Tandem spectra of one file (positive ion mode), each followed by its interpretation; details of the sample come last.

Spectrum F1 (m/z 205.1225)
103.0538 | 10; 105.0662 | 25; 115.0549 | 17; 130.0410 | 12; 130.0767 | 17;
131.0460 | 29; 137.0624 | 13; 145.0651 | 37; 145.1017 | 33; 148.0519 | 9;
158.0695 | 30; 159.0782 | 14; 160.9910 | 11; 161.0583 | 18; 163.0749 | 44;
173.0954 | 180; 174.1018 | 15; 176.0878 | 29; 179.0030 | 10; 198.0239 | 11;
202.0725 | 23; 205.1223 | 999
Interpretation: The ion is C13H17O2+. This scan alone may not settle the call. Estimated probability 0.93. Elutes at 245 s.

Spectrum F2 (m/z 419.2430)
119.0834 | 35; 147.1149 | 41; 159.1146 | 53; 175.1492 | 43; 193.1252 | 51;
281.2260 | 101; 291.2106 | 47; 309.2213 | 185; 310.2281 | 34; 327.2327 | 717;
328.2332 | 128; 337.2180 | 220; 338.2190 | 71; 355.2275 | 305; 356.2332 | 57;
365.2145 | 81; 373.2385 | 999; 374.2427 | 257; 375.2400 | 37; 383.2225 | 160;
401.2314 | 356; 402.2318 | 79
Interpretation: Peaks explained: 401.2314 C24H33O5+, 373.2385 C23H33O4+, 355.2275 C23H31O3+, 327.2327 C22H31O2+. Ion C24H35O6+, likely [M+H]+ of C24H34O6; structure open. Estimated probability 0.85. Elutes at 236 s.
Candidates for C24H34O6 [M+H]+, with the chance of each: CC(C)C1=CC23CCC4C(C)(C(=O)O)CCCC4(C)C2CC1C(C(=O)O)C3C(=O)O 49%; CC(C)C1=CC23CCC4C(C)(C(=O)O)CCCC4(C)C2CC1C(OC=O)C3C(=O)O 17%; O=C(O)C1(CCCCCc2ccc(CCCCCC3(C(=O)O)CC3)c(O)c2O)CC1 5%; other 29%

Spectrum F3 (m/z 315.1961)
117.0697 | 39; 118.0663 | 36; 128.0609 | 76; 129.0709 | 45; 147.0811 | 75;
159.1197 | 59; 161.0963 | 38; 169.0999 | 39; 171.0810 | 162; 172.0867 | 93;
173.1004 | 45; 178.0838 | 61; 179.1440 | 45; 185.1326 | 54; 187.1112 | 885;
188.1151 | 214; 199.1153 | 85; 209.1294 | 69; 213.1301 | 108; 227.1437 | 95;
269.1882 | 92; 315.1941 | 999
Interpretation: Peaks explained: 227.1437 C16H19O+, 187.1112 C13H15O+, 185.1326 C14H17+, 171.0810 C12H11O+, 147.0811 C10H11O+, 117.0697 C9H9+. Likely CC(C)c1ccc2c(c1)C(=O)CC1C(C)(C(=O)O)CCCC21C or a close isomer (C20H26O3, [M+H]+). Likely class: Prenol lipids. Estimated probability 0.74. Elutes at 267 s.
Candidates for C20H26O3 [M+H]+, with the chance of each: CC(C)c1ccc2c(c1)C(=O)CC1C(C)(C(=O)O)CCCC21C 45%; CC(C)c1ccc2c(c1)C(=O)C(O)C1C(C)(C=O)CCCC21C 5%; CCc1c(C)ccc2c1C(=O)CC1C(C)(C(=O)O)CCCC21C 4%; other 46%

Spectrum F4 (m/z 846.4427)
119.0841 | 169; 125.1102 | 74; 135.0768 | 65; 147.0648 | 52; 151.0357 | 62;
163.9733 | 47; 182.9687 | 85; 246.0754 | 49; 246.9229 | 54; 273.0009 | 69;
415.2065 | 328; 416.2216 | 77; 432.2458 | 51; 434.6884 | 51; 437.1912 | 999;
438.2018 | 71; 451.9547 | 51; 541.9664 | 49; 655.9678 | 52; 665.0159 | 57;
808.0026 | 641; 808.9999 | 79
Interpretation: Best ion formula, uncertain: C48H64NO12+. This ion alone may not settle the call. Estimated probability 0.77. Elutes at 241 s.

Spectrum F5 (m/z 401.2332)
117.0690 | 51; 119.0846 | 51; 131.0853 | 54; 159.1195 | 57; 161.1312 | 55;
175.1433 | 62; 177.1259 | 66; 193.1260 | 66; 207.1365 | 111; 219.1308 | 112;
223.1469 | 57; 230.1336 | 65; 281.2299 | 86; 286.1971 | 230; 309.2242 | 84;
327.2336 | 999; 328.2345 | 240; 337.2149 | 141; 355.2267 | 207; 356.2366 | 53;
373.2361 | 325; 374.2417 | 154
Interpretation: Best ion formula, uncertain: C24H33O5+. This scan alone may not settle the call. Elutes at 237 s.

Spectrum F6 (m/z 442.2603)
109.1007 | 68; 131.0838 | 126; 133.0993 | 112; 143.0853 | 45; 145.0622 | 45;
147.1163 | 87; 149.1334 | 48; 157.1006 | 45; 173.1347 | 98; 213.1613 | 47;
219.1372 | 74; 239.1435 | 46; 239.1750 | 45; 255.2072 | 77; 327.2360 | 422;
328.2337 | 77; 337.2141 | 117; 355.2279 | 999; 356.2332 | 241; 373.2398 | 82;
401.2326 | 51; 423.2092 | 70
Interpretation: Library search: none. Formula: undetermined. Low-mass fragments fit 147.1163 C11H15+, 109.1007 C8H13+. Elutes at 232 s.

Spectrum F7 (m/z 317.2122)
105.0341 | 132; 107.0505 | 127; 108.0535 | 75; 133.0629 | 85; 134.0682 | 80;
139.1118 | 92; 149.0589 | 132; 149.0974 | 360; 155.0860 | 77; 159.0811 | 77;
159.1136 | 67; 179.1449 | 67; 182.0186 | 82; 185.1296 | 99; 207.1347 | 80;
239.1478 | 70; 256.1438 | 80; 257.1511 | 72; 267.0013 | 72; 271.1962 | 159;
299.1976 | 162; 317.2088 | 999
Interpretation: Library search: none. Formula: undetermined. Low-mass fragments fit 155.0860 C12H11+, 139.1118 C9H15O+. Elutes at 260 s.

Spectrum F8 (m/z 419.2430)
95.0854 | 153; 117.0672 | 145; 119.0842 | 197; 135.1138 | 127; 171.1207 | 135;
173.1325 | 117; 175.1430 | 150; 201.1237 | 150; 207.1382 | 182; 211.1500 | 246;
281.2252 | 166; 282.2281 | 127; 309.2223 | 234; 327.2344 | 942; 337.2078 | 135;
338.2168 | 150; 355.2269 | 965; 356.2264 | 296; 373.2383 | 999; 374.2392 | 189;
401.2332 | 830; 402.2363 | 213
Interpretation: Fragment formulas: 401.2332 C24H33O5+, 373.2383 C23H33O4+, 355.2269 C23H31O3+. Ion C24H35O6+, likely [M+H]+ of C24H34O6; structure open. Elutes at 234 s.

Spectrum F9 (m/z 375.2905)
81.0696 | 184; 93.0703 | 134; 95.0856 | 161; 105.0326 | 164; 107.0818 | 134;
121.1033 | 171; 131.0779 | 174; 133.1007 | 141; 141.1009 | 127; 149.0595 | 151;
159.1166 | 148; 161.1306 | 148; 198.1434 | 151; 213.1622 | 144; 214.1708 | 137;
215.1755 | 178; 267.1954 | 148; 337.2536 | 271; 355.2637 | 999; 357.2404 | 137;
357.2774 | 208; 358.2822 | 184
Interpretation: Best ion formula, uncertain: C24H39O3+. Elutes at 254 s.

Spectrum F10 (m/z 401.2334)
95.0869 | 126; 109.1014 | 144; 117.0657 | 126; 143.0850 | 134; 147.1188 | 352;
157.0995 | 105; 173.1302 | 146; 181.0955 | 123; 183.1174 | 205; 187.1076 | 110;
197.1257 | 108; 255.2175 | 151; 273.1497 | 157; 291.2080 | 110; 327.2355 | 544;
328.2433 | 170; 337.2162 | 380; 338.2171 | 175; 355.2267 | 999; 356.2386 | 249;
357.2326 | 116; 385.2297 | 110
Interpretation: Main product ions: 355.2267 C23H31O3+, 337.2162 C23H29O2+, 183.1174 C14H15+. Best ion formula, uncertain: C24H33O5+. Much of the strong signal is not assigned to this ion. Elutes at 233 s.

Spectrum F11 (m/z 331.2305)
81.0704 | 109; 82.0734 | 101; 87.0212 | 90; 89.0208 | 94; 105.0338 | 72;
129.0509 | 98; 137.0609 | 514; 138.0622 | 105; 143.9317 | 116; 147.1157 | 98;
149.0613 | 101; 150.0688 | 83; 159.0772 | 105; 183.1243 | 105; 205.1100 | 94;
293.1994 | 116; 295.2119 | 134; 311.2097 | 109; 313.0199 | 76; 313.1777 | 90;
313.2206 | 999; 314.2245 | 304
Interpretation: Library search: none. Formula: undetermined. Precursor loses H2O to 313.2206. Low-mass fragments fit 81.0704 C6H9+. Elutes at 249 s.

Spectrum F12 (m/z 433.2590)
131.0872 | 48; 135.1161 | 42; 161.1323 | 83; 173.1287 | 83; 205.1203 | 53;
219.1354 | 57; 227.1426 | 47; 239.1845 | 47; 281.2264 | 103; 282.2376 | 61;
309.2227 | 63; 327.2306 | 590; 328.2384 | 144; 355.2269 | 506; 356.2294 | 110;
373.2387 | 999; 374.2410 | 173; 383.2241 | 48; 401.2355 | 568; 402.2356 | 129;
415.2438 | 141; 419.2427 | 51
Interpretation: Main product ions: 373.2387 C23H33O4+, 327.2306 C22H31O2+. Ion C25H37O6+, likely [M+H]+ of C25H36O6; structure open. Estimated probability 0.87. Elutes at 257 s.

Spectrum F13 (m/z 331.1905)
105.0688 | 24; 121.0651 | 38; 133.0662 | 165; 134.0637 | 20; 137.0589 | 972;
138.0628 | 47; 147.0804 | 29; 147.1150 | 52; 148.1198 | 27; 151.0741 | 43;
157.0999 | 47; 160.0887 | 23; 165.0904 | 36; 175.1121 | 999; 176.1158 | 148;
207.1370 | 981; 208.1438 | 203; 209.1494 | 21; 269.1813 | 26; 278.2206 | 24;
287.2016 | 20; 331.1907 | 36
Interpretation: Peaks explained: 207.1370 C13H19O2+, 175.1121 C12H15O+, 137.0589 C8H9O2+. Tentatively dihydroguaiaretic acid, COc1cc(CC(C)C(C)Cc2ccc(O)c(OC)c2)ccc1O (C20H26O4, [M+H]+). Likely class: Dibenzylbutane lignans. Estimated probability 0.68. Elutes at 255 s.
Candidates for C20H26O4 [M+H]+, with the chance of each: dihydroguaiaretic acid, COc1cc(CC(C)C(C)Cc2ccc(O)c(OC)c2)ccc1O 68%; other 32%

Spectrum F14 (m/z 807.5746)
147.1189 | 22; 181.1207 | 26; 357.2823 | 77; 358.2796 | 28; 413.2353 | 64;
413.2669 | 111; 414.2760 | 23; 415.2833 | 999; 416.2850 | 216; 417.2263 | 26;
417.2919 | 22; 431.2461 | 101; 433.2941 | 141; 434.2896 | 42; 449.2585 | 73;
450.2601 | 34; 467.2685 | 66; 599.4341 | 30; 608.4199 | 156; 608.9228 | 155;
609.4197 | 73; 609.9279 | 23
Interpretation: The ion is C48H80NaO8+. This scan alone may not settle the call. Estimated probability 0.95. Elutes at 252 s.

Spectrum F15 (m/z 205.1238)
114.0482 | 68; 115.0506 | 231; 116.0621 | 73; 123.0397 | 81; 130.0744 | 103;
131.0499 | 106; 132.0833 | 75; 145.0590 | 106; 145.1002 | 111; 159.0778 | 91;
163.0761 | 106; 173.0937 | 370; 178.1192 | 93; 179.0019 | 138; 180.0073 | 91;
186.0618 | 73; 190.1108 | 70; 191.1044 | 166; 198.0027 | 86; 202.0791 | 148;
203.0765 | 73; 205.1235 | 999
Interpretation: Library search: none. Formula: undetermined. Precursor loses C3H6 to 163.0761. Elutes at 244 s.

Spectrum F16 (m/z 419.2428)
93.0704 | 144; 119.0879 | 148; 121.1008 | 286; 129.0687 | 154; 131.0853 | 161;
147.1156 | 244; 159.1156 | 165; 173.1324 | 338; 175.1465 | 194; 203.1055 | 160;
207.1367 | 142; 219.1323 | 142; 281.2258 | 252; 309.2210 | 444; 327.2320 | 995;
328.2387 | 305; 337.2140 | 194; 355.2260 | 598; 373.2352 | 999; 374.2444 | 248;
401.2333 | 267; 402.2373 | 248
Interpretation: Ion C24H35O6+, likely [M+H]+ of C24H34O6; structure open. Estimated probability 0.80. Elutes at 236 s.
Candidates for C24H34O6 [M+H]+, with the chance of each: CC(C)C1=CC23CCC4C(C)(C(=O)O)CCCC4(C)C2CC1C(C(=O)O)C3C(=O)O 49%; CC(C)C1=CC23CCC4C(C)(C(=O)O)CCCC4(C)C2CC1C(OC=O)C3C(=O)O 17%; O=C(O)C1(CCCCCc2ccc(CCCCCC3(C(=O)O)CC3)c(O)c2O)CC1 5%; other 29%

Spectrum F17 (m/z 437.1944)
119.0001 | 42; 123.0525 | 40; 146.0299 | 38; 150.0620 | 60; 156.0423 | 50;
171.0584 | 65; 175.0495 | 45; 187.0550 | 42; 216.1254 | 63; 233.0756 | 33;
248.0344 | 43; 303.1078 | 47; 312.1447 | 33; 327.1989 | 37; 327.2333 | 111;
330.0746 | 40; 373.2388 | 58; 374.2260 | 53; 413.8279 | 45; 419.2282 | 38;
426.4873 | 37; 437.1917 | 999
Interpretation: Best ion formula, uncertain: C24H30NaO6+. This scan alone may not settle the call. Elutes at 238 s.

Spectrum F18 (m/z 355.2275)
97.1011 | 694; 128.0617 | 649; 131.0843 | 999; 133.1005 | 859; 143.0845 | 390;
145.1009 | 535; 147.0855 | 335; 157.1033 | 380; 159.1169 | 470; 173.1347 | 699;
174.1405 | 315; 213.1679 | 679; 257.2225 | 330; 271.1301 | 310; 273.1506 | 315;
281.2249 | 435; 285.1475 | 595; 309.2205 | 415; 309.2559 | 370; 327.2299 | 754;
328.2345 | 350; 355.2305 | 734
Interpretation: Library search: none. Formula: undetermined. Low-mass fragments fit 159.1169 C12H15+, 145.1009 C11H13+, 133.1005 C10H13+, 97.1011 C7H13+. Elutes at 233 s.

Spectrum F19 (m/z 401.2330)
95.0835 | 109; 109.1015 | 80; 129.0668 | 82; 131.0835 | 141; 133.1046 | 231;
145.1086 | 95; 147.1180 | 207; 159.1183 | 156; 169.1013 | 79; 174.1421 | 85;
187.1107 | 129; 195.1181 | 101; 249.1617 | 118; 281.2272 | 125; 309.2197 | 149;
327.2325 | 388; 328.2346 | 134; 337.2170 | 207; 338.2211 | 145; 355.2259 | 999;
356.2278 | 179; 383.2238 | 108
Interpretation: Peaks explained: 355.2259 C23H31O3+, 337.2170 C23H29O2+, 327.2325 C22H31O2+. Ion C24H33O5+, likely [M+H]+ of C24H32O5; structure open. Estimated probability 0.71. Elutes at 232 s.

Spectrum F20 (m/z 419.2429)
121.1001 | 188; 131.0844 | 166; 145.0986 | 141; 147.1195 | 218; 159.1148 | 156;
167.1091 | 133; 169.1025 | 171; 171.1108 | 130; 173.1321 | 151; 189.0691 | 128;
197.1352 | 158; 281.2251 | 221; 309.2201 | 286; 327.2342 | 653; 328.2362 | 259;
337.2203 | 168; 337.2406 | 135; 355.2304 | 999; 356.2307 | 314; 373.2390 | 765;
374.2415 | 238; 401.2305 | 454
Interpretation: Fragments: 401.2305 C24H33O5+, 309.2201 C22H29O+, 281.2251 C21H29+, 189.0691 C15H9+, 173.1321 C13H17+. Ion C24H35O6+, likely [M+H]+ of C24H34O6; structure open. Elutes at 233 s.

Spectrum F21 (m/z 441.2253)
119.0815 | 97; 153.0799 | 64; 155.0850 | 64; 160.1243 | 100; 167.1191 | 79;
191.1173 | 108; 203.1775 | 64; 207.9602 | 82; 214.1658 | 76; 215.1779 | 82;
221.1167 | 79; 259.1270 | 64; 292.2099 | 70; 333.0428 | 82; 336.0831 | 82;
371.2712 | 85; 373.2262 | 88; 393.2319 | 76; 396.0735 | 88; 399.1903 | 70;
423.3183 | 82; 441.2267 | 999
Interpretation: The ion is C24H34NaO6+. This ion alone may not settle the call. Elutes at 237 s.

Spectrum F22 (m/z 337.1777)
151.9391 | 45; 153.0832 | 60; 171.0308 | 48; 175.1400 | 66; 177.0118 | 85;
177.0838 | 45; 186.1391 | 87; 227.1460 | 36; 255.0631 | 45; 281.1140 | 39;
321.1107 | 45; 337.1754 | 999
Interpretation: The ion is C20H26NaO3+. This ion alone may not settle the call. Elutes at 268 s.
